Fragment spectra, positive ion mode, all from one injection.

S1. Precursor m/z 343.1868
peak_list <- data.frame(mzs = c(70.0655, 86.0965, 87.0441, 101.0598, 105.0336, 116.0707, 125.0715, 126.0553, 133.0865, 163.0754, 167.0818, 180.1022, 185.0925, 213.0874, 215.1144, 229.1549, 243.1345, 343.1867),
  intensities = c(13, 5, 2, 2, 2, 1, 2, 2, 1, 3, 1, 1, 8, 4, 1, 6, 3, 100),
  annotation = c("C4H8N+", "C5H12N+", "C4H7O2+", "C5H9O2+", "C7H5O+", "C5H10NO2+", "C6H9N2O+", "C6H8NO2+", "C6H13O3+", "C10H11O2+ loss of C6H16N2O4", "C8H11N2O2+ loss of C8H16O4", "C10H14NO2+ loss of C6H13NO4", "C8H13N2O3+ loss of C8H14O3", "C9H13N2O4+ loss of C7H14O2", NA, "C11H21N2O3+ loss of C5H6O3", "C11H19N2O4+ loss of C5H8O2", "C16H27N2O6+ precursor"))
ID: Best ion formula, uncertain: C16H27N2O6+. (p = 0.63). tR 1.3 min.

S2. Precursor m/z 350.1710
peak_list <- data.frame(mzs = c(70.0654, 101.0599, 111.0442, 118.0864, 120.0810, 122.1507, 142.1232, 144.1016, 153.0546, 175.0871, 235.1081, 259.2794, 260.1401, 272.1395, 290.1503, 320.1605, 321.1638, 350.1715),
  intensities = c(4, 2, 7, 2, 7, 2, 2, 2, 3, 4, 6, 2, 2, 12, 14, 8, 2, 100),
  annotation = c("C4H8N+", "C5H9O2+", "C6H7O2+", "C5H12NO2+", "C8H10N+", NA, "C8H16NO+", "C7H14NO2+", "C8H9O3+ loss of C9H15N3O2", "C10H11N2O+ loss of C7H13NO4", "C12H15N2O3+ loss of C5H9NO2", NA, "C14H18N3O2+ loss of C3H6O3", "C15H18N3O2+ loss of C2H6O3", "C15H20N3O3+ loss of C2H4O2", "C16H22N3O4+ loss of CH2O", NA, "C17H24N3O5+ precursor"))
ID: Best ion formula, uncertain: C17H24N3O5+. This scan alone may not settle the call. (p = 0.72). tR 1.3 min.
Possible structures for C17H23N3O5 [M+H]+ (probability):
- CC(=O)Nc1c([N+](=O)[O-])cc2c(c1N1CCCC1)CC(O)C(C)(C)O2 24%
- none of these 76%

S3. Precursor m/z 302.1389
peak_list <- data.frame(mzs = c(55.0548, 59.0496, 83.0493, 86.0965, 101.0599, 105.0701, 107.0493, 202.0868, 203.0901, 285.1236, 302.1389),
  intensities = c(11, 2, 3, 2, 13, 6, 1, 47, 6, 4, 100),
  annotation = c("C4H7+", "C3H7O+", "C5H7O+", NA, "C5H9O2+", "C8H9+ loss of C9H11NO4", NA, "C12H12NO2+ loss of C5H8O2", NA, NA, "C17H20NO4+ precursor"))
ID: Best ion formula, uncertain: C17H20NO4+. (p = 0.73). tR 1.4 min.

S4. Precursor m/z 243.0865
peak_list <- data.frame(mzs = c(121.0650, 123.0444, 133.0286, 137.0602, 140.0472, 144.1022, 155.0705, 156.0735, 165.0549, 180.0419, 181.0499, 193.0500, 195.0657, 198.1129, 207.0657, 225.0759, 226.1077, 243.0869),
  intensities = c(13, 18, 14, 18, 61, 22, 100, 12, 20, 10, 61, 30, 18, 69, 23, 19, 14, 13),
  annotation = c("C8H9O+ loss of C3H6O5", "C7H7O2+ loss of C4H8O4", "C8H5O2+ loss of C3H10O4", "C8H9O2+ loss of C3H6O4", "C7H8O3+•", NA, "C8H11O3+ loss of C3H4O3", NA, "C9H9O3+ loss of C2H6O3", "C9H8O4+•", "C9H9O4+ loss of C2H6O2", "C10H9O4+ loss of CH6O2", "C10H11O4+ loss of CH4O2", NA, "C11H11O4+ loss of 2 H2O", "C11H13O5+ loss of H2O", NA, "C11H15O6+ precursor"))
ID: [M+H]+ of C11H14O6; a weak lead is 2,3-dihydroxy-1-(4-hydroxy-3,5-dimethoxyphenyl)propan-1-one, COc1cc(C(=O)C(O)CO)cc(OC)c1O or something close to it. Likely class: Organooxygen compounds. (p = 0.51). tR 1.4 min.
Possible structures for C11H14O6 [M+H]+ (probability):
- 2,3-dihydroxy-1-(4-hydroxy-3,5-dimethoxyphenyl)propan-1-one, COc1cc(C(=O)C(O)CO)cc(OC)c1O 42%
- none of these 58%

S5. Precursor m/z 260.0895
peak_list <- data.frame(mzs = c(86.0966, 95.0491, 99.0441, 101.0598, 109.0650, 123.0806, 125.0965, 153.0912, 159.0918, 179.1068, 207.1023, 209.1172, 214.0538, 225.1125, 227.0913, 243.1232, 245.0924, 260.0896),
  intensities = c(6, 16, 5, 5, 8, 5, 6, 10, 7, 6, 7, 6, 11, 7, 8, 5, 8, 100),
  annotation = c("C5H12N+ loss of C7H3NaO4", "C6H7O+ loss of C6H8NNaO3", "C5H7O2+ loss of C7H8NNaO2", "C5H9O2+ loss of C7H6NNaO2", "C7H9O+ loss of C5H6NNaO3", "C8H11O+ loss of C4H4NNaO3", "C8H13O+ loss of C4H2NNaO3", "C9H13O2+ loss of C3H2NNaO2", NA, "C11H15O2+ loss of CNNaO2", "C12H15O3+ loss of NNaO", NA, NA, NA, NA, NA, NA, "C12H15NNaO4+ precursor"))
ID: Tentatively Ethopabate, CCOc1cc(NC(C)=O)ccc1C(=O)OC (C12H15NO4, [M+Na]+). (p = 0.57). tR 1.4 min.
Possible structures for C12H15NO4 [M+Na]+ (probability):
- Ethopabate, CCOc1cc(NC(C)=O)ccc1C(=O)OC 57%
- none of these 43%

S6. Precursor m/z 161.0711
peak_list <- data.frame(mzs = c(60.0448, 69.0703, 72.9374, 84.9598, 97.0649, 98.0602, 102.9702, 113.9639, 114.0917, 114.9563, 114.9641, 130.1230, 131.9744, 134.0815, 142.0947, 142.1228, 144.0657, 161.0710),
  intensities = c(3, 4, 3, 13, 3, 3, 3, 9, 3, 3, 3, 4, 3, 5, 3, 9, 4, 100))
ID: Fragments with one fitting formula: 97.0649 C6H9O+, 69.0703 C5H9+. No formula scored well. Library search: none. tR 1.4 min.

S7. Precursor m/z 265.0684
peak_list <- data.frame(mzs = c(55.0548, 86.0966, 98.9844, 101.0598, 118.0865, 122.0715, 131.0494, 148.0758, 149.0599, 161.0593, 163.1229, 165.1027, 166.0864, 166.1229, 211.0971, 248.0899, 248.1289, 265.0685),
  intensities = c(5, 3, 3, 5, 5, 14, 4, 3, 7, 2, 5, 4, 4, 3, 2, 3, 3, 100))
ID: Fragments with one fitting formula: 122.0715 C6H8N3+, 118.0865 C5H12NO2+, 101.0598 C5H9O2+, 86.0966 C5H12N+, 55.0548 C4H7+. No formula scored well. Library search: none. tR 1.4 min.

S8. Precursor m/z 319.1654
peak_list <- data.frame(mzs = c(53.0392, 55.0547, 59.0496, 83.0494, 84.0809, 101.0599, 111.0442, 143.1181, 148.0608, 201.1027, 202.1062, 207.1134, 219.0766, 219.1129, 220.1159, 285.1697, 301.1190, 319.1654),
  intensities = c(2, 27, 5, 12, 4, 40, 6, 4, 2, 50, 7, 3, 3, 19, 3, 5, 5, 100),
  annotation = c("C4H5+", "C4H7+", "C3H7O+", "C5H7O+", "C5H10N+", "C5H9O2+", "C6H7O2+", "C7H15N2O+ loss of C10H8O3", "C5H10NO4+ loss of C12H13N", "C12H13N2O+ loss of C5H10O3", NA, "C11H15N2O2+ loss of C6H8O2", "C11H11N2O3+ loss of C6H12O", "C12H15N2O2+ loss of C5H8O2", NA, NA, NA, "C17H23N2O4+ precursor"))
ID: Best ion formula, uncertain: C17H23N2O4+. This ion alone may not settle the call. (p = 0.68). tR 1.4 min.

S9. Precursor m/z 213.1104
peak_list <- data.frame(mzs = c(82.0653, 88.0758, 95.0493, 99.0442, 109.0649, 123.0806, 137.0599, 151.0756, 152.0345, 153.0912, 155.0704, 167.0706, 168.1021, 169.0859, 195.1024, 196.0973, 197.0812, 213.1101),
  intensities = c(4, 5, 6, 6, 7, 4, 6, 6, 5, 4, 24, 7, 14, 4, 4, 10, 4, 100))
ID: Fragments with one fitting formula: 167.0706 C9H11O3+, 155.0704 C8H11O3+, 123.0806 C8H11O+, 109.0649 C7H9O+, 99.0442 C5H7O2+, 95.0493 C6H7O+, 88.0758 C4H10NO+, 82.0653 C5H8N+. No formula scored well. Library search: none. tR 1.4 min.

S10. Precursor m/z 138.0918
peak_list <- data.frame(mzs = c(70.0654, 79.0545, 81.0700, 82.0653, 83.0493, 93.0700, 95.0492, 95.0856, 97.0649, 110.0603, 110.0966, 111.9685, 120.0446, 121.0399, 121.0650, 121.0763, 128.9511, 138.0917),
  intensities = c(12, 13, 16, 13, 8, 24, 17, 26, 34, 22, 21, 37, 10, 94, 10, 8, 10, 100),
  annotation = c("C4H8N+ loss of C4H4O", "C6H7+ loss of C2H5NO", "C6H9+ loss of C2H3NO", "C5H8N+ loss of C3H4O", "C5H7O+ loss of C3H5N", "C7H9+ loss of CH3NO", "C6H7O+ loss of C2H5N", "C7H11+ loss of HNCO", "C6H9O+ loss of C2H3N", "C6H8NO+ loss of C2H4", "C7H12N+ loss of CO", NA, NA, NA, "C8H9O+ loss of NH3", NA, NA, "C8H12NO+ precursor"))
ID: Best ion formula, uncertain: C8H12NO+. (p = 0.78). tR 1.4 min.

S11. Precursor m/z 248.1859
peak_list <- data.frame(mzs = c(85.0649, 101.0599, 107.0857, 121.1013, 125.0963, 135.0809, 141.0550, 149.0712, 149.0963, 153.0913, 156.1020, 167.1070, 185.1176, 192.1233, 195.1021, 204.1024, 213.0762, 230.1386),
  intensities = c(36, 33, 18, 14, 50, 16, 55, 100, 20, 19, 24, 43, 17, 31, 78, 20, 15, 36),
  annotation = c("C5H9O+ loss of C7H17NO3", "C5H9O2+ loss of C7H17NO2", "C8H11+ loss of C4H15NO4", "C9H13+ loss of C3H13NO4", "C8H13O+ loss of C4H13NO3", "C9H11O+ loss of C3H15NO3", NA, NA, "C10H13O+ loss of C2H13NO3", "C9H13O2+ loss of C3H13NO2", NA, "C10H15O2+ loss of C2H11NO2", "C10H17O3+ loss of C2H9NO", "C8H18NO4+ loss of C4H8", NA, NA, NA, NA))
ID: Composition C12H26NO4+; not identified further. (p = 0.93). tR 1.4 min.

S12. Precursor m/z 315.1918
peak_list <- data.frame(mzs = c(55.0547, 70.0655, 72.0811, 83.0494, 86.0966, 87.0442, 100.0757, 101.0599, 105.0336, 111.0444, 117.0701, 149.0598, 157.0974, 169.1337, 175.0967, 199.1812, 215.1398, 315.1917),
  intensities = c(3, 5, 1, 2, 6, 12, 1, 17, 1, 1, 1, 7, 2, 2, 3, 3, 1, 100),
  annotation = c("C4H7+", "C4H8N+", "C4H10N+", "C5H7O+", "C5H12N+", "C4H7O2+", "C5H10NO+", "C5H9O2+", "C7H5O+", "C6H7O2+", "C9H9+ loss of C6H18N2O5", "C9H9O2+ loss of C6H18N2O3", "C7H13N2O2+ loss of C8H14O3", "C9H17N2O+ loss of C6H10O4", "C8H15O4+ loss of C7H12N2O", "C11H23N2O+ loss of C4H4O4", "C10H19N2O3+ loss of C5H8O2", "C15H27N2O5+ precursor"))
ID: Best ion formula, uncertain: C15H27N2O5+. (p = 0.53). tR 1.5 min.

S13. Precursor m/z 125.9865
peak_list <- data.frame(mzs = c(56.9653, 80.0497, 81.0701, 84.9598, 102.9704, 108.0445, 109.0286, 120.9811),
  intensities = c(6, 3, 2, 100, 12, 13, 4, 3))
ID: Probably not a sample metabolite as such: calcium adduct ion, CaC3H4NO2+. (p = 0.65). tR 1.5 min.

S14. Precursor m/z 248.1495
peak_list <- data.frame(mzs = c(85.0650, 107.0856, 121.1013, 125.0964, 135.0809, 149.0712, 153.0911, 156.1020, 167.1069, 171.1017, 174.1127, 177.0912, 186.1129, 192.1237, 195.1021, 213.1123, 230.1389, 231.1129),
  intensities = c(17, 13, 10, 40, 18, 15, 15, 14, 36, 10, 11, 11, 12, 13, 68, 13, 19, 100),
  annotation = c("C5H9O+ loss of C6H13NO4", "C8H11+ loss of C3H11NO5", "C9H13+ loss of C2H9NO5", "C8H13O+ loss of C3H9NO4", "C9H11O+ loss of C2H11NO4", NA, "C9H13O2+ loss of C2H9NO3", "C8H14NO2+ loss of C3H8O3", "C10H15O2+ loss of CH7NO3", "C9H15O3+ loss of C2H7NO2", "C8H16NO3+ loss of C3H6O2", "C11H13O2+ loss of H9NO3", "C9H16NO3+ loss of C2H6O2", "C8H18NO4+ loss of C3H4O", "C11H15O3+ loss of 2 H2O + NH3", "C11H17O4+ loss of H2O + NH3", "C11H20NO4+ loss of H2O", NA))
ID: Likely formula C11H18O5 ([M+NH4]+, ion C11H22NO5+). (p = 0.98). tR 1.5 min.

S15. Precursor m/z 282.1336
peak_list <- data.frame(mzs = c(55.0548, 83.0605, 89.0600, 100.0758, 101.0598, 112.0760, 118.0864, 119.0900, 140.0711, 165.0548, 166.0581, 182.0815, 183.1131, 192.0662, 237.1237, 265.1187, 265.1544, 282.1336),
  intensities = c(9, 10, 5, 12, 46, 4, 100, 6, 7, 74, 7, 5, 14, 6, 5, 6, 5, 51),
  annotation = c("C4H7+", NA, "C4H9O2+ loss of C10H11NO3", "C5H10NO+ loss of C9H10O4", "C5H9O2+ loss of C9H11NO3", NA, "C5H12NO2+ loss of C9H8O3", NA, "C7H10NO2+ loss of C7H10O3", "C9H9O3+ loss of C5H11NO2", NA, "C9H12NO3+ loss of C5H8O2", NA, "C10H10NO3+ loss of C4H10O2", NA, NA, NA, "C14H20NO5+ precursor"))
ID: Best ion formula, uncertain: C14H20NO5+. (p = 0.64). tR 1.5 min.

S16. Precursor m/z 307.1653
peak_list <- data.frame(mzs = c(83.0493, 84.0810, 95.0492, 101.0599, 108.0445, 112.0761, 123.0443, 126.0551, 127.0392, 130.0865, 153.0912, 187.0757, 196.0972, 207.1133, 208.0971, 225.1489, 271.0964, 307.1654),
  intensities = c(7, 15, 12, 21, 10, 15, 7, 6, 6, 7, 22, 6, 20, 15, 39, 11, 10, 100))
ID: Ranked ion formulas (unconfirmed): C16H23N2O4+, score 0.74. Top candidate: [M+H]+ of C16H22N2O4. Under C16H23N2O4+: main product ions: 225.1489 C13H21O3+, 208.0971 C11H14NO3+, 207.1133 C11H15N2O2+, 196.0972 C10H14NO3+, 187.0757 C12H11O2+, 153.0912 C9H13O2+, 130.0865 C6H12NO2+, 127.0392 C6H7O3+, 126.0551 C6H8NO2+, 123.0443 C7H7O2+, 112.0761 C6H10NO+, 108.0445 C6H6NO+, 101.0599 C5H9O2+, 95.0492 C6H7O+, 84.0810 C5H10N+, 83.0493 C5H7O+. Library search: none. tR 1.5 min.

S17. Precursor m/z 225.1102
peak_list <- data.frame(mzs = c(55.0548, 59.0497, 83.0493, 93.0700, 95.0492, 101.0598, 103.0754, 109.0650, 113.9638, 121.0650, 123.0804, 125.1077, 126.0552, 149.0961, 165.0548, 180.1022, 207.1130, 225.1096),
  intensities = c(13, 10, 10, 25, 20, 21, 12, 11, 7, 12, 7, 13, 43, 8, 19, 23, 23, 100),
  annotation = c("C4H7+ loss of C6H11NaO4", "C3H7O+ loss of C7H11NaO3", "C5H7O+ loss of C5H11NaO3", "C7H9+ loss of C3H9NaO4", "C6H7O+ loss of C4H11NaO3", "C5H9O2+ loss of C5H9NaO2", "C5H11O2+ loss of C5H7NaO2", "C7H9O+ loss of C3H9NaO3", NA, "C8H9O+ loss of C2H9NaO3", "C8H11O+ loss of C2H7NaO3", NA, NA, "C10H13O+ loss of H5NaO3", NA, NA, NA, "C10H18NaO4+ precursor"))
ID: Likely formula C10H18O4 ([M+Na]+, ion C10H18NaO4+). (p = 0.71). tR 1.5 min.

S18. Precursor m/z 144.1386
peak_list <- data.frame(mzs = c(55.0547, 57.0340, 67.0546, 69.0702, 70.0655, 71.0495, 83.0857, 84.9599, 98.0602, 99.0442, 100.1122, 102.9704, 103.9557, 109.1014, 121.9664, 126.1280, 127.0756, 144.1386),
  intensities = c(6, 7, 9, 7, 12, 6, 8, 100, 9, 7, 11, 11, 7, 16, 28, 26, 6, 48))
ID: Likely formula C8H17NO ([M+H]+, ion C8H18NO+). Much of the strong signal is not assigned to this ion. tR 1.5 min.

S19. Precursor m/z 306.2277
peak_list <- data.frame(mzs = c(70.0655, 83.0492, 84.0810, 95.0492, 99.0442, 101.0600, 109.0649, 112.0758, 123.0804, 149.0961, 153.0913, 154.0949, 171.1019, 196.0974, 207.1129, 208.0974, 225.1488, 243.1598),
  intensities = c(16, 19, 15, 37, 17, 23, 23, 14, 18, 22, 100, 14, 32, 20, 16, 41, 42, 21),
  annotation = c(NA, "C5H7O+", NA, "C6H7O+", "C5H7O2+", "C5H9O2+", "C7H9O+ loss of C8H23NO4", NA, "C8H11O+ loss of C7H21NO4", "C10H13O+ loss of C5H19NO4", "C9H13O2+ loss of C6H19NO3", NA, NA, NA, NA, NA, "C13H21O3+ loss of C2H11NO2", "C13H23O4+ loss of C2H9NO"))
ID: Best ion formula, uncertain: C15H32NO5+. (p = 0.56). tR 1.5 min.

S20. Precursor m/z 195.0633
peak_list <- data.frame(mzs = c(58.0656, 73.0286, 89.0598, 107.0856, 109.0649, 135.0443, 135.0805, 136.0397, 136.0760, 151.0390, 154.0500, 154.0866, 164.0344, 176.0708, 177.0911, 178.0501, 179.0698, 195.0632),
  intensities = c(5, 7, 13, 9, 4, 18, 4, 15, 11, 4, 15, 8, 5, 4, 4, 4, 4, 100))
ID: Fragments with one fitting formula: 154.0500 C7H8NO3+, 135.0805 C9H11O+, 109.0649 C7H9O+, 107.0856 C8H11+, 89.0598 C4H9O2+, 73.0286 C3H5O2+, 58.0656 C3H8N+. No formula scored well. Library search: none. tR 1.5 min.

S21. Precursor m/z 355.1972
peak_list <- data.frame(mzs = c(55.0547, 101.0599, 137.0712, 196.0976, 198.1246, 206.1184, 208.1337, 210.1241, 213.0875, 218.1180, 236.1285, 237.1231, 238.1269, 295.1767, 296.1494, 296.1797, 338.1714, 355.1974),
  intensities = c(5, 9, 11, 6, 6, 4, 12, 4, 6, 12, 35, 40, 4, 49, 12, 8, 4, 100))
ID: Neutral losses: C2H4O2 to 295.1767. Ranked ion formulas (unconfirmed): C16H27N4O5+, score 0.63. Top candidate: [M+H]+ of C16H26N4O5. Under C16H27N4O5+: main product ions: 338.1714 C16H24N3O5+, 296.1494 C15H22NO5+, 295.1767 C14H23N4O3+, 237.1231 C12H17N2O3+, 236.1285 C13H18NO3+, 218.1180 C13H16NO2+, 213.0875 C9H13N2O4+, 210.1241 C10H16N3O2+, 208.1337 C12H18NO2+, 206.1184 C12H16NO2+, 198.1246 C9H16N3O2+, 196.0976 C10H14NO3+, 137.0712 C7H9N2O+, 101.0599 C5H9O2+, 55.0547 C4H7+. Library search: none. tR 1.5 min.

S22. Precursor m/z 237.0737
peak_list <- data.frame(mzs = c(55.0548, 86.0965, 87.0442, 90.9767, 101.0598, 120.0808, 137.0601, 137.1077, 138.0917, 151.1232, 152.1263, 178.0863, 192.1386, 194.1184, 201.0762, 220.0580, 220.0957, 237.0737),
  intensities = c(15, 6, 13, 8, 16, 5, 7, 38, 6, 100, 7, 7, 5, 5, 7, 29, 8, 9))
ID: Best ion formula, uncertain: C10H14NaO5+. This ion alone may not settle the call. tR 1.5 min.

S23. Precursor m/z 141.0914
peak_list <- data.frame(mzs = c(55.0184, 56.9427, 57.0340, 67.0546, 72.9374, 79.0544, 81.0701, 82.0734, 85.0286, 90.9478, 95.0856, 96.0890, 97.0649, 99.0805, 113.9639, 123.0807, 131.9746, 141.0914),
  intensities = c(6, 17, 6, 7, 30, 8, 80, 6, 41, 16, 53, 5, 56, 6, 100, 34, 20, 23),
  annotation = c("C3H3O+ loss of C5H10O", NA, "C3H5O+ loss of C5H8O", "C5H7+ loss of C3H6O2", NA, "C6H7+ loss of C2H6O2", "C6H9+ loss of C2H4O2", NA, "C4H5O2+ loss of C4H8", NA, "C7H11+ loss of CH2O2", NA, "C6H9O+ loss of C2H4O", "C6H11O+ loss of C2H2O", NA, "C8H11O+ loss of H2O", NA, "C8H13O2+ precursor"))
ID: Composition C8H13O2+; not identified further. (p = 1.00). tR 1.5 min.

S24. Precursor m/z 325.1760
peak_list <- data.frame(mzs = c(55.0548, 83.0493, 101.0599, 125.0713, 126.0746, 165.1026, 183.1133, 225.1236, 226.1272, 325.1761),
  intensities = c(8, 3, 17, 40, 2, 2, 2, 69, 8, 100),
  annotation = c("C4H7+", "C5H7O+", "C5H9O2+", "C6H9N2O+", NA, NA, NA, "C11H17N2O3+ loss of C5H8O2", NA, "C16H25N2O5+ precursor"))
ID: Best ion formula, uncertain: C16H25N2O5+. This scan alone may not settle the call. (p = 0.77). tR 1.6 min.

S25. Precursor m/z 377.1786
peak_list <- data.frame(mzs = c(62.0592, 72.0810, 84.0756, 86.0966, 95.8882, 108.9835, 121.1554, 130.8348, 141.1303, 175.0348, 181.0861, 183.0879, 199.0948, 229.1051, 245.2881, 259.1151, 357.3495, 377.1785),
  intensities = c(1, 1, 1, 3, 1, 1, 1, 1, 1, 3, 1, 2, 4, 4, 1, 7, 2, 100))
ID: Fragments with one fitting formula: 86.0966 C5H12N+, 72.0810 C4H10N+. No formula scored well. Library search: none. tR 1.6 min.

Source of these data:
Source: Homo sapiens
Mass spectrometer: Q Exactive
Study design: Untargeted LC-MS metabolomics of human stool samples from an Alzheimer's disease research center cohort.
Sample: material: stool
Data set: U19 Stanford ADRC Samples
